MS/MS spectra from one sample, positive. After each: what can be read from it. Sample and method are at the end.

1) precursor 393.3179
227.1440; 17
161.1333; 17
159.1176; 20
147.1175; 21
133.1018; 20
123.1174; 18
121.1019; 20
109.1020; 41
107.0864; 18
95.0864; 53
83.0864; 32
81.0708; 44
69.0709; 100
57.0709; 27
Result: By mass alone: 161.1333 C12H17+, 159.1176 C12H15+, 147.1175 C11H15+, 123.1174 C9H15+, 109.1020 C8H13+, 107.0864 C8H11+, 95.0864 C7H11+, 83.0864 C6H11+. Elutes at 460 s.

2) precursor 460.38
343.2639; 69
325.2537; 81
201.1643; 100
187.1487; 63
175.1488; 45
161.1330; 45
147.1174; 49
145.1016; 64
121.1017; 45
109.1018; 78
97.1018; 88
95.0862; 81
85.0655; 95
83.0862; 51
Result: By mass alone: 161.1330 C12H17+, 147.1174 C11H15+, 145.1016 C11H13+, 109.1018 C8H13+, 97.1018 C7H13+, 95.0862 C7H11+, 85.0655 C5H9O+, 83.0862 C6H11+. Elutes at 465 s.

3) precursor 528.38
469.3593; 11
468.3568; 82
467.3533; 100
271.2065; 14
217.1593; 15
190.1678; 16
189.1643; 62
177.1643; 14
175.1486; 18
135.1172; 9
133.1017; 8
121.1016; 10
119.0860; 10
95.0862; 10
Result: By mass alone: 119.0860 C9H11+, 95.0862 C7H11+. Elutes at 465 s.

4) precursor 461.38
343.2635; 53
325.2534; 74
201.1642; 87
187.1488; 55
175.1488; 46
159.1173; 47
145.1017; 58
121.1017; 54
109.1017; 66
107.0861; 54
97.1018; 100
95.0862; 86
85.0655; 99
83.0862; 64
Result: By mass alone: 159.1173 C12H15+, 145.1017 C11H13+, 109.1017 C8H13+, 107.0861 C8H11+, 97.1018 C7H13+, 95.0862 C7H11+, 85.0655 C5H9O+, 83.0862 C6H11+. Elutes at 467 s.

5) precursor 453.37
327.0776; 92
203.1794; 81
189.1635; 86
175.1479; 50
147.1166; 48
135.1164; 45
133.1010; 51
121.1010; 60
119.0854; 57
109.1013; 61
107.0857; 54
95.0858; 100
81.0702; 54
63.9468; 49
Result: By mass alone: 147.1166 C11H15+, 119.0854 C9H11+, 109.1013 C8H13+, 107.0857 C8H11+, 95.0858 C7H11+, 81.0702 C6H9+. Elutes at 467 s.

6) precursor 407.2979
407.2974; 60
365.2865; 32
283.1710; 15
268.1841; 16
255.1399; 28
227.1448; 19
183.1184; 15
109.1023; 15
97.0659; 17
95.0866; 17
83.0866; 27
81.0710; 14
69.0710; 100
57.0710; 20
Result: Not annotated. Elutes at 469 s.

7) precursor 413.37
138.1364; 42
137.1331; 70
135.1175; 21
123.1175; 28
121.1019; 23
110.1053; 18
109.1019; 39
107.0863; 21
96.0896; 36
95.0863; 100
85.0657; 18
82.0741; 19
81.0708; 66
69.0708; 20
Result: By mass alone: 137.1331 C10H17+, 123.1175 C9H15+, 109.1019 C8H13+, 107.0863 C8H11+, 95.0863 C7H11+, 85.0657 C5H9O+. Elutes at 471 s.

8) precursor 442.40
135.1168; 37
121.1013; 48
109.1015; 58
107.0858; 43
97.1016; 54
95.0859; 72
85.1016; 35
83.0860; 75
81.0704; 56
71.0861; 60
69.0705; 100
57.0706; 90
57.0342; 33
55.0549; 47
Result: By mass alone: 109.1015 C8H13+, 107.0858 C8H11+, 97.1016 C7H13+, 95.0859 C7H11+, 85.1016 C6H13+, 83.0860 C6H11+, 81.0704 C6H9+, 71.0861 C5H11+, 69.0705 C5H9+, 57.0706 C4H9+, 57.0342 C3H5O+, 55.0549 C4H7+. Elutes at 476 s.

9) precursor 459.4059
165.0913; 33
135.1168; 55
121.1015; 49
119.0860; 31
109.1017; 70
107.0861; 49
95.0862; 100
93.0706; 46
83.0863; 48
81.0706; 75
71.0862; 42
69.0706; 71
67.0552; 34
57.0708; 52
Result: By mass alone: 119.0860 C9H11+, 109.1017 C8H13+, 107.0861 C8H11+, 95.0862 C7H11+, 93.0706 C7H9+, 83.0863 C6H11+, 81.0706 C6H9+, 71.0862 C5H11+, 69.0706 C5H9+. Elutes at 477 s.

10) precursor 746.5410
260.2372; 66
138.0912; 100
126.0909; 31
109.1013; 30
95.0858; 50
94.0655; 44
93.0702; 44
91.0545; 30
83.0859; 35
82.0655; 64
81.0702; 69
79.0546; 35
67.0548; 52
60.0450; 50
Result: By mass alone: 109.1013 C8H13+, 95.0858 C7H11+, 94.0655 C6H8N+, 93.0702 C7H9+, 91.0545 C7H7+, 83.0859 C6H11+, 82.0655 C5H8N+, 81.0702 C6H9+, 79.0546 C6H7+, 67.0548 C5H7+, 60.0450 C2H6NO+. Elutes at 479 s.

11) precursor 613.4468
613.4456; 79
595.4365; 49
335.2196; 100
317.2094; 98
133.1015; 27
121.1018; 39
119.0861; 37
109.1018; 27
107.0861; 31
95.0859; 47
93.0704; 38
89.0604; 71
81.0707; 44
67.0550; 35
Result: By mass alone: 119.0861 C9H11+, 109.1018 C8H13+, 107.0861 C8H11+, 95.0859 C7H11+, 93.0704 C7H9+, 89.0604 C4H9O2+, 81.0707 C6H9+, 67.0550 C5H7+. Elutes at 481 s.

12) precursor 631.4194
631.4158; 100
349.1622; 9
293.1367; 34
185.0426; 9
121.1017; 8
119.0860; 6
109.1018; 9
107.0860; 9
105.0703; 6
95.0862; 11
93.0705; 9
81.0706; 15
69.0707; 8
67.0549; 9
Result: By mass alone: 119.0860 C9H11+, 109.1018 C8H13+, 107.0860 C8H11+, 105.0703 C8H9+, 95.0862 C7H11+, 93.0705 C7H9+, 81.0706 C6H9+, 69.0707 C5H9+, 67.0549 C5H7+. Elutes at 485 s.

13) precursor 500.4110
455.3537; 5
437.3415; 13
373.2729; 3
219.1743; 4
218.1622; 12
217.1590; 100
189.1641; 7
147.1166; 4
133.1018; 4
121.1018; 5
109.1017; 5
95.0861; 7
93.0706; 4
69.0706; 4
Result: By mass alone: 109.1017 C8H13+, 95.0861 C7H11+. Elutes at 486 s.

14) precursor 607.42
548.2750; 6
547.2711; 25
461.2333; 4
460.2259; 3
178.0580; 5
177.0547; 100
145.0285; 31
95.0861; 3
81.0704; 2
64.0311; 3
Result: No annotation. Elutes at 488 s.

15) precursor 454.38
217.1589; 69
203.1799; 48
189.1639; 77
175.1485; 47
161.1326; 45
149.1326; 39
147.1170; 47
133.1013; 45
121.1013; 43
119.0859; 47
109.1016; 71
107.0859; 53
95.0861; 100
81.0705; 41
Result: By mass alone: 161.1326 C12H17+, 149.1326 C11H17+, 147.1170 C11H15+, 119.0859 C9H11+, 109.1016 C8H13+, 107.0859 C8H11+, 95.0861 C7H11+, 81.0705 C6H9+. Elutes at 491 s.

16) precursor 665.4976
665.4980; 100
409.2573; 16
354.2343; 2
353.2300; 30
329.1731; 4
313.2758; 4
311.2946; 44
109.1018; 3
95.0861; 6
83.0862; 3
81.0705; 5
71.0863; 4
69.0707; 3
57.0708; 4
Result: By mass alone: 109.1018 C8H13+, 95.0861 C7H11+, 83.0862 C6H11+, 81.0705 C6H9+, 71.0863 C5H11+, 69.0707 C5H9+. Elutes at 491 s.

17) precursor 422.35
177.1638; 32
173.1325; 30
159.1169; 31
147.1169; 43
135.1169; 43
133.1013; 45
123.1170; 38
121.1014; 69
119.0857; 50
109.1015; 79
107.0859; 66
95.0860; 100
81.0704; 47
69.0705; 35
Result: By mass alone: 173.1325 C13H17+, 159.1169 C12H15+, 147.1169 C11H15+, 123.1170 C9H15+, 119.0857 C9H11+, 109.1015 C8H13+, 107.0859 C8H11+, 95.0860 C7H11+, 81.0704 C6H9+, 69.0705 C5H9+. Elutes at 492 s.

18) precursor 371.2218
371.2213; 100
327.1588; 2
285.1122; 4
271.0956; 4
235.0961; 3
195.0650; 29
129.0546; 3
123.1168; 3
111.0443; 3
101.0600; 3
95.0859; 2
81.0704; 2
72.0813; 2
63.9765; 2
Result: By mass alone: 123.1168 C9H15+, 111.0443 C6H7O2+, 101.0600 C5H9O2+, 95.0859 C7H11+, 81.0704 C6H9+, 72.0813 C4H10N+. Elutes at 496 s.

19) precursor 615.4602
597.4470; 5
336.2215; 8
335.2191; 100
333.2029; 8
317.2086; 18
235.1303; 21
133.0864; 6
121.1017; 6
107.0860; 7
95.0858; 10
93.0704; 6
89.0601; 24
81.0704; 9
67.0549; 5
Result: By mass alone: 107.0860 C8H11+, 95.0858 C7H11+, 93.0704 C7H9+, 89.0601 C4H9O2+, 81.0704 C6H9+, 67.0549 C5H7+. Elutes at 498 s.

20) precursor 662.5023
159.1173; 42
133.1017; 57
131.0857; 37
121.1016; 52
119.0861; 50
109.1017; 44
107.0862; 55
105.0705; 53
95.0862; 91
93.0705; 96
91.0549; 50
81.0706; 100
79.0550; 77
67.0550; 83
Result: By mass alone: 159.1173 C12H15+, 131.0857 C10H11+, 119.0861 C9H11+, 109.1017 C8H13+, 107.0862 C8H11+, 105.0705 C8H9+, 95.0862 C7H11+, 93.0705 C7H9+, 91.0549 C7H7+, 81.0706 C6H9+, 79.0550 C6H7+, 67.0550 C5H7+. Elutes at 499 s.

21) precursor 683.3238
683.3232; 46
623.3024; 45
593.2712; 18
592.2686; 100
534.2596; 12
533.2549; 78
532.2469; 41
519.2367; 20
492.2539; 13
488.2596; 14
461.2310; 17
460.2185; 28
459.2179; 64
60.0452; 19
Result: By mass alone: 60.0452 C2H6NO+. Elutes at 503 s.

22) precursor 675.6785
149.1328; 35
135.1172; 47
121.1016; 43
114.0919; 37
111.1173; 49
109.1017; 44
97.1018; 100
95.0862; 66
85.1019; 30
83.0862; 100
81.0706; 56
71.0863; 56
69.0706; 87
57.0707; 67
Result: By mass alone: 149.1328 C11H17+, 114.0919 C6H12NO+, 111.1173 C8H15+, 109.1017 C8H13+, 97.1018 C7H13+, 95.0862 C7H11+, 85.1019 C6H13+, 83.0862 C6H11+, 81.0706 C6H9+, 71.0863 C5H11+, 69.0706 C5H9+. Elutes at 504 s.

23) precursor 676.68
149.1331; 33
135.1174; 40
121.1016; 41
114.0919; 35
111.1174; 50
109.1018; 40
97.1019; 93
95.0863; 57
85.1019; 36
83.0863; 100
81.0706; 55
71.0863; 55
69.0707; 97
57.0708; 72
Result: Ion formula C44H87N2O2+; adduct and structure open. What was isolated is the M+1 isotope of that ion. Elutes at 504 s.

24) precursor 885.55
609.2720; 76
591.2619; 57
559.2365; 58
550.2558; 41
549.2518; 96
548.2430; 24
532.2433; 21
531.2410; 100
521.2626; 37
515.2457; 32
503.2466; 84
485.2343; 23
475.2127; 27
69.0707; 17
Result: By mass alone: 69.0707 C5H9+. Elutes at 504 s.

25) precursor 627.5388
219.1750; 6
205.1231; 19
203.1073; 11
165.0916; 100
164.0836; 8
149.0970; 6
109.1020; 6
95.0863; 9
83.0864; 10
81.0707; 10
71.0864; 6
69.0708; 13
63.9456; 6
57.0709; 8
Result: By mass alone: 165.0916 C10H13O2+, 149.0970 C10H13O+, 109.1020 C8H13+, 95.0863 C7H11+, 83.0864 C6H11+, 81.0707 C6H9+, 71.0864 C5H11+. Elutes at 506 s.

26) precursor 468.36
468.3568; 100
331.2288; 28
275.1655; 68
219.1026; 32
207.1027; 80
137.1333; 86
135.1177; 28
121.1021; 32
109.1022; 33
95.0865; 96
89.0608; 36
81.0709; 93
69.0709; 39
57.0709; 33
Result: By mass alone: 137.1333 C10H17+. Elutes at 506 s.

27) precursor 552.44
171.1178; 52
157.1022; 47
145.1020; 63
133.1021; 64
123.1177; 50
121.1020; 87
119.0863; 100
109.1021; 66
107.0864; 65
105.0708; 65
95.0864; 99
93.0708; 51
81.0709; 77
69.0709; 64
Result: By mass alone: 171.1178 C13H15+, 145.1020 C11H13+, 123.1177 C9H15+, 119.0863 C9H11+, 107.0864 C8H11+, 95.0864 C7H11+. Elutes at 507 s.

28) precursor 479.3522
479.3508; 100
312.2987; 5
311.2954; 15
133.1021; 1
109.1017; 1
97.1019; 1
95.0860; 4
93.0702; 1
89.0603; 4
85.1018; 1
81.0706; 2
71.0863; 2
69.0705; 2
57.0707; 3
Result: By mass alone: 109.1017 C8H13+, 97.1019 C7H13+, 95.0860 C7H11+, 93.0702 C7H9+, 89.0603 C4H9O2+, 85.1018 C6H13+, 81.0706 C6H9+, 71.0863 C5H11+, 69.0705 C5H9+. Elutes at 508 s.

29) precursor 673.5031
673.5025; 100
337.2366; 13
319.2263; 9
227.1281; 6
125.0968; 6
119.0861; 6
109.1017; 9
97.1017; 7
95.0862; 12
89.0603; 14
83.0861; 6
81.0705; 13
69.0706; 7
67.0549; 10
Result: By mass alone: 125.0968 C8H13O+, 119.0861 C9H11+, 109.1017 C8H13+, 97.1017 C7H13+, 95.0862 C7H11+, 89.0603 C4H9O2+, 83.0861 C6H11+, 81.0705 C6H9+, 69.0706 C5H9+, 67.0549 C5H7+. Elutes at 510 s.

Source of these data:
Species: Euphorbiaceae
Mass spectrometer: Q-Exactive Plus
Preparation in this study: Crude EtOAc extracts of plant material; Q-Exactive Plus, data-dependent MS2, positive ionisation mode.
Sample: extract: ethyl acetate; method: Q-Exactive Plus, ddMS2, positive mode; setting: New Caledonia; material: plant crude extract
Title: New Caledonian Euphorbiaceae part1
Keywords: euphorbiaceae, new-caledonia
MassIVE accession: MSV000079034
